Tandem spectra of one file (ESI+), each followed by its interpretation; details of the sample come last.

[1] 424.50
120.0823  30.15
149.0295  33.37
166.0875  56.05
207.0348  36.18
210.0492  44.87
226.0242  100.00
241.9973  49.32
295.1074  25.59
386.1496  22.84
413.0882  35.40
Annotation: Likely siloxane background ion. A better scan would help confirm this. (p = 0.93). RT 5.7 min.

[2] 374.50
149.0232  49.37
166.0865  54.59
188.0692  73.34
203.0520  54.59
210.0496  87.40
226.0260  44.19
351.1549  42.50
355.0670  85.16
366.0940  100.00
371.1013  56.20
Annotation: Likely siloxane background ion. A better scan would help confirm this. (p = 0.93). RT 5.7 min.

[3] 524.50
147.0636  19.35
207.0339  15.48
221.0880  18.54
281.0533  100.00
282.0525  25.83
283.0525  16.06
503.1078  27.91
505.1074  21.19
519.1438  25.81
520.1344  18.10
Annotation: Likely siloxane background ion. (p = 0.95). RT 5.8 min.

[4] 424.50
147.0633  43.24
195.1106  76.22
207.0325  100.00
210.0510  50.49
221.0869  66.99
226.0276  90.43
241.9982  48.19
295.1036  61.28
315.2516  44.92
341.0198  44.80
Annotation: Likely siloxane background ion. A better scan would help confirm this. (p = 0.93). RT 5.8 min.

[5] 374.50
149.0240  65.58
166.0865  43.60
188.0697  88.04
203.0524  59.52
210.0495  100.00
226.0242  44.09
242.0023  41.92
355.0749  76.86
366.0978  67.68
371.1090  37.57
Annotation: Likely siloxane background ion. A better scan would help confirm this. (p = 0.93). RT 5.7 min.

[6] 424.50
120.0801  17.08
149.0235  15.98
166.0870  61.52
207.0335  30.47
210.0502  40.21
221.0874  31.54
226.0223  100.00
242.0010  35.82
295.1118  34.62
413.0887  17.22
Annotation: Likely siloxane background ion. A better scan would help confirm this. (p = 0.93). RT 5.7 min.

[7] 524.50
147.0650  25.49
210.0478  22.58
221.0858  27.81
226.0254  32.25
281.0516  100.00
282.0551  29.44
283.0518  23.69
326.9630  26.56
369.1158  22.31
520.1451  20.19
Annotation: Likely siloxane background ion. A better scan would help confirm this. (p = 0.93). RT 5.7 min.

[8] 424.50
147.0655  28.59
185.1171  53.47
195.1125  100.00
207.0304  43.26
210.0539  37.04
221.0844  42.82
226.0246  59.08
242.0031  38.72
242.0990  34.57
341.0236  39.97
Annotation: Likely siloxane background ion. A better scan would help confirm this. (p = 0.93). RT 5.8 min.

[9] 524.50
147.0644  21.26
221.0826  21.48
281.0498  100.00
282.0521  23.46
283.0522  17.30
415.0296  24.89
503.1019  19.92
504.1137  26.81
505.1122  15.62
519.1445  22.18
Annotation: Likely siloxane background ion. (p = 0.95). RT 5.8 min.

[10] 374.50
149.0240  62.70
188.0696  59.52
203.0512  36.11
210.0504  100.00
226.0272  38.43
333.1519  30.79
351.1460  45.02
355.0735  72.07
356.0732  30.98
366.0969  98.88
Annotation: Likely siloxane background ion. A better scan would help confirm this. (p = 0.93). RT 5.7 min.

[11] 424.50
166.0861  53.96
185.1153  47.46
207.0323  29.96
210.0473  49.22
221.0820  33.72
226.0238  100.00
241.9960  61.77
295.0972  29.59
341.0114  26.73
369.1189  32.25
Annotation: Likely siloxane background ion. A better scan would help confirm this. (p = 0.93). RT 5.7 min.

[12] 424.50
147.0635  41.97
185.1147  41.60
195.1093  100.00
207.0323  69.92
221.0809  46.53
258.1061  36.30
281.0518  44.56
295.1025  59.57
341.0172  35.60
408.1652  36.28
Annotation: Likely siloxane background ion. A better scan would help confirm this. (p = 0.93). RT 5.8 min.

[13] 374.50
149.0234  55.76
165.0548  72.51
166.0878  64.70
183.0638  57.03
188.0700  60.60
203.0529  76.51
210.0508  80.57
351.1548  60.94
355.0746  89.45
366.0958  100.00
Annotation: Likely siloxane background ion. A better scan would help confirm this. (p = 0.93). RT 5.7 min.

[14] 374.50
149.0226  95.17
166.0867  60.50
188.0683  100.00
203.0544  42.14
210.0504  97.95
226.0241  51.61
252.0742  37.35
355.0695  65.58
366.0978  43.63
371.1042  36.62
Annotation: Likely siloxane background ion. A better scan would help confirm this. (p = 0.93). RT 5.7 min.

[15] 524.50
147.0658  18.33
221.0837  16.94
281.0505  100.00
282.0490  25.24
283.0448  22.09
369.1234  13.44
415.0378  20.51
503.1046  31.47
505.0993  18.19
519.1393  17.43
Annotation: Likely siloxane background ion. (p = 0.95). RT 5.8 min.

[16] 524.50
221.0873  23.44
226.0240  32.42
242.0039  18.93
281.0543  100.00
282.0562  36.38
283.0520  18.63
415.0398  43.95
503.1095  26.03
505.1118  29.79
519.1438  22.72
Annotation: Likely siloxane background ion. (p = 0.95). RT 5.7 min.

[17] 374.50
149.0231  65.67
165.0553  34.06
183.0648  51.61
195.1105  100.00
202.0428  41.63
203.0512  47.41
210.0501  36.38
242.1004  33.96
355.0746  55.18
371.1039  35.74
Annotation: Likely siloxane background ion. A better scan would help confirm this. (p = 0.93). RT 5.8 min.

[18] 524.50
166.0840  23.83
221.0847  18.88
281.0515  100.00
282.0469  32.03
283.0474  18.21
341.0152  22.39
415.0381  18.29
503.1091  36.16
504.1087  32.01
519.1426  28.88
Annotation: Likely siloxane background ion. (p = 0.95). RT 5.7 min.

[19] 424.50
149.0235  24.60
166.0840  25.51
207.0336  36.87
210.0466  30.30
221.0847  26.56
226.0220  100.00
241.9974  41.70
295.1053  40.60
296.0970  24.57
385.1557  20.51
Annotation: Likely siloxane background ion. A better scan would help confirm this. (p = 0.93). RT 5.7 min.

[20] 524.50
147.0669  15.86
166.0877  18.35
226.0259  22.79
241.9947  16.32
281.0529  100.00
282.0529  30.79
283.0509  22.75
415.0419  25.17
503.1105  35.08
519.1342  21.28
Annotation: Likely siloxane background ion. A better scan would help confirm this. (p = 0.93). RT 5.7 min.

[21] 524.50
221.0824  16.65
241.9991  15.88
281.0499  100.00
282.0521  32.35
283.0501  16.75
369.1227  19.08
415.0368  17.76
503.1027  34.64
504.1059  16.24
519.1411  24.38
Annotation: Likely siloxane background ion. (p = 0.95). RT 5.8 min.

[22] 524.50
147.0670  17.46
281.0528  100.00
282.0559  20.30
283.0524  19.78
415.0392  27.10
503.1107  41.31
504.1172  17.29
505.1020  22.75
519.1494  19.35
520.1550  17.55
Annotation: Likely siloxane background ion. A better scan would help confirm this. (p = 0.93). RT 5.8 min.

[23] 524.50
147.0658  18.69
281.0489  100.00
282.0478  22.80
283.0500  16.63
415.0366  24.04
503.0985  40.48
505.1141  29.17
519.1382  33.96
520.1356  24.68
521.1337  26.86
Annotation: Likely siloxane background ion. (p = 0.95). RT 5.7 min.

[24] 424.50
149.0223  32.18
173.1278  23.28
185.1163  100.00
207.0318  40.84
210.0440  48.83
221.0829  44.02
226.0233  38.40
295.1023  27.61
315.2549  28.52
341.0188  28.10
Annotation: Likely siloxane background ion. A better scan would help confirm this. (p = 0.93). RT 5.8 min.

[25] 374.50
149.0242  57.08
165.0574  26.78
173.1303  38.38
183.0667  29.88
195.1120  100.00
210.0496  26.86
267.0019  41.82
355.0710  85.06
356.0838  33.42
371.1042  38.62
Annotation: Likely siloxane background ion. A better scan would help confirm this. (p = 0.93). RT 5.8 min.

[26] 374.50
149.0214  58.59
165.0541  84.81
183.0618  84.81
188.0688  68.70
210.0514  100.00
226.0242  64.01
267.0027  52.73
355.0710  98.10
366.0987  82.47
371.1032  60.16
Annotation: Likely siloxane background ion. A better scan would help confirm this. (p = 0.93). RT 5.7 min.

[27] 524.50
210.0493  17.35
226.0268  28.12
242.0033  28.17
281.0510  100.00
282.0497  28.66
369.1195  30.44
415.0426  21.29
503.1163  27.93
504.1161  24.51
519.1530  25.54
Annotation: Likely siloxane background ion. A better scan would help confirm this. (p = 0.93). RT 5.7 min.

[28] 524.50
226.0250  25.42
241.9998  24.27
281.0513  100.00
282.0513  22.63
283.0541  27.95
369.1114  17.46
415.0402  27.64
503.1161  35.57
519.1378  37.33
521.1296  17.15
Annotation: Likely siloxane background ion. A better scan would help confirm this. (p = 0.93). RT 5.7 min.

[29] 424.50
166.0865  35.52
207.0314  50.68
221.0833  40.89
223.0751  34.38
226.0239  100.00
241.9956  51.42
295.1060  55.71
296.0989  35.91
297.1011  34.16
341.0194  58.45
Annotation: Likely siloxane background ion. A better scan would help confirm this. (p = 0.93). RT 5.8 min.

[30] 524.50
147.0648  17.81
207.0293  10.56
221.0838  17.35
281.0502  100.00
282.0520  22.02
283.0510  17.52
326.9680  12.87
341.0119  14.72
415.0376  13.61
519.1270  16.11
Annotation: Likely siloxane background ion. A better scan would help confirm this. (p = 0.93). RT 5.8 min.

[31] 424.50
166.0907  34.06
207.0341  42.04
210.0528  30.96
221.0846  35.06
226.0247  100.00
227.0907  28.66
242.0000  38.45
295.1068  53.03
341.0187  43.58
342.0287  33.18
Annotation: Likely siloxane background ion. A better scan would help confirm this. (p = 0.93). RT 5.7 min.

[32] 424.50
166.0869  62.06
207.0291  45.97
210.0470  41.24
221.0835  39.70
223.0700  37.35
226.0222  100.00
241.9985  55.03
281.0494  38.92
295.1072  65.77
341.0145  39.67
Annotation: Likely siloxane background ion. A better scan would help confirm this. (p = 0.93). RT 5.8 min.

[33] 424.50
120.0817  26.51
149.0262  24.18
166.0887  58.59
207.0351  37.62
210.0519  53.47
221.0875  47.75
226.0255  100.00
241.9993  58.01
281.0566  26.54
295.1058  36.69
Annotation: Likely siloxane background ion. A better scan would help confirm this. (p = 0.93). RT 5.7 min.

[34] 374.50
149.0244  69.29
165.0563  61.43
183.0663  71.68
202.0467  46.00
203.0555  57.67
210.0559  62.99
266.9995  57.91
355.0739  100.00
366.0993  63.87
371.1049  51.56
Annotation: Likely siloxane background ion. A better scan would help confirm this. (p = 0.93). RT 5.8 min.

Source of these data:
Species: Homo sapiens
Mass spectrometer: TripleTOF 5600+
Material: serum
Clinical group: NASH without carcinoma
Method: SWATH positive mode
Study: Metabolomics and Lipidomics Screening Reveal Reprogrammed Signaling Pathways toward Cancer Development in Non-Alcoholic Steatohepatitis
Keywords: NASH, HCC, Cancer, Metabolomics
